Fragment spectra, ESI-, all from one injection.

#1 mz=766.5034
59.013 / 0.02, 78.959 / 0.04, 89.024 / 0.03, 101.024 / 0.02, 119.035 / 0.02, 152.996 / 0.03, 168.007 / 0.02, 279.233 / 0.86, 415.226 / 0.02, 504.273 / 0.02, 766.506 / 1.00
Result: Likely formula C42H74NO9P ([M-H]-, ion C42H73NO9P-). Likely class: Glycerophospholipids. (p = 0.76).
Peaks: 78.959 O3P-; 279.233 C18H31O2-; 766.506 C42H73NO9P- precursor
Candidates for C42H74NO9P [M-H]-, with the chance of each: 0.15 CCCCCC=CCC=CCCCCCCCC(=O)OCC(COP(=O)(O)OCCNC=O)OC(=O)CCCCCCCC=CCC=CCCCCC (in silico); 0.85 not listed

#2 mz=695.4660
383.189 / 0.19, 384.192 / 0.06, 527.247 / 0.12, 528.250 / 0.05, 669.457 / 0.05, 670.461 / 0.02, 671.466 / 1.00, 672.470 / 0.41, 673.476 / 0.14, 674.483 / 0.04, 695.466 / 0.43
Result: The ion is C39H68O8P-. This scan alone may not settle the call.

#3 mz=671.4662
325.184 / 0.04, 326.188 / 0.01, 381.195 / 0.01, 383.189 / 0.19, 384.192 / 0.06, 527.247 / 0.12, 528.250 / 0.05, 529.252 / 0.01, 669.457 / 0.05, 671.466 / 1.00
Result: The ion is C37H68O8P-. This scan alone may not settle the call.
